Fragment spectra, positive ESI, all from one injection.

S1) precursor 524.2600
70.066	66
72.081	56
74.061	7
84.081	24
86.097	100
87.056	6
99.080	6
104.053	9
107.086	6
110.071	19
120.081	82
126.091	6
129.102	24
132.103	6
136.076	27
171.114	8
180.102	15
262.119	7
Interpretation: Low-mass fragments fit 132.103 C6H14NO2+, 120.081 C8H10N+, 87.056 C3H7N2O+, 86.097 C5H12N+, 84.081 C5H10N+, 74.061 C3H8NO+, 72.081 C4H10N+, 70.066 C4H8N+. Possible markers: 120.081 (phenylalanine immonium), 86.097 (leucine or isoleucine immonium), 84.081 (lysine or pipecolate immonium). Retention time: 2.7 min.

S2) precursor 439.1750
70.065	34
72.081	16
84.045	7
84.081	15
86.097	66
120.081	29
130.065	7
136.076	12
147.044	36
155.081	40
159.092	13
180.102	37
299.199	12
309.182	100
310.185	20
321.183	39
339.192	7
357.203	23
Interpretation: Low-mass fragments fit 130.065 C9H8N+, 120.081 C8H10N+, 86.097 C5H12N+, 84.081 C5H10N+, 84.045 C4H6NO+, 72.081 C4H10N+, 70.065 C4H8N+. Possible markers: 120.081 (phenylalanine immonium), 86.097 (leucine or isoleucine immonium), 70.065 (proline immonium). Retention time: 2.8 min.

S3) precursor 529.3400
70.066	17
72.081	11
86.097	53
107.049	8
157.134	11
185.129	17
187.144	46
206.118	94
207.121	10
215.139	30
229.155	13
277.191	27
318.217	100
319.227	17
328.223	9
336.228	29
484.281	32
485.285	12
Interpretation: Precursor loses C2H7N to 484.281. Low-mass fragments fit 86.097 C5H12N+, 72.081 C4H10N+, 70.066 C4H8N+. Possible markers: 86.097 (leucine or isoleucine immonium), 70.066 (proline immonium). Retention time: 2.8 min.

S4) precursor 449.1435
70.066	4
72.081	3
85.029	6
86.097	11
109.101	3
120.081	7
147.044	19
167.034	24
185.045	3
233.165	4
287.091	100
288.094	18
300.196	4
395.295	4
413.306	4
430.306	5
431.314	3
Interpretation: Precursor loses C6H10O5 to 287.091. Low-mass fragments fit 120.081 C8H10N+, 86.097 C5H12N+, 85.029 C4H5O2+. Retention time: 2.8 min.

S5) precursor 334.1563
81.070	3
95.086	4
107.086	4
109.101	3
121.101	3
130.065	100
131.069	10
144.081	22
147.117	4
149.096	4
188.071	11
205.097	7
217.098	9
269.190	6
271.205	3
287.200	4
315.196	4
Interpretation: [M+H]+ of C20H19N3O2; best candidate, uncertain: O=C(O)C(Cc1c[nH]c2ccccc12)NCc1c[nH]c2ccccc12. Class: Indoles and derivatives. Retention time: 2.9 min.
Candidates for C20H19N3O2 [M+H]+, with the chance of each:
  O=C(O)C(Cc1c[nH]c2ccccc12)NCc1c[nH]c2ccccc12 63%
  none of these 37%

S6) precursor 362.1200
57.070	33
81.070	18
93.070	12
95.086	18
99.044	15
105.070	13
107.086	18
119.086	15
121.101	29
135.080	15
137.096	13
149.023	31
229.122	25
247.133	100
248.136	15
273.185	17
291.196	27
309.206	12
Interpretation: Low-mass fragments fit 121.101 C9H13+, 119.086 C9H11+, 107.086 C8H11+, 105.070 C8H9+, 95.086 C7H11+, 93.070 C7H9+, 81.070 C6H9+, 57.070 C4H9+. Retention time: 3.0 min.

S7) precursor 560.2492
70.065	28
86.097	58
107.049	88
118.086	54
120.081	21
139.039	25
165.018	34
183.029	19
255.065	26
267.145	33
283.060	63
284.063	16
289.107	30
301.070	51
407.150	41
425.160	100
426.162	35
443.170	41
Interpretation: Low-mass fragments fit 120.081 C8H10N+, 118.086 C5H12NO2+, 86.097 C5H12N+, 70.065 C4H8N+. Possible markers: 120.081 (phenylalanine immonium), 86.097 (leucine or isoleucine immonium), 70.065 (proline immonium). Retention time: 3.0 min.

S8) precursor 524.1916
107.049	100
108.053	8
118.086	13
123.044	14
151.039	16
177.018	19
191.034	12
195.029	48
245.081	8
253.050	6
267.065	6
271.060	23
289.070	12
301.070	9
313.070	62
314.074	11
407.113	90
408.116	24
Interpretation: Ion formula probably C28H30NO9+. Retention time: 3.0 min.

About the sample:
Source: Rattus norvegicus
Acquired on: Q Exactive
Sample: material: feces
Project: ONR RatStudy
Keywords: Sleep Deprivation
Repository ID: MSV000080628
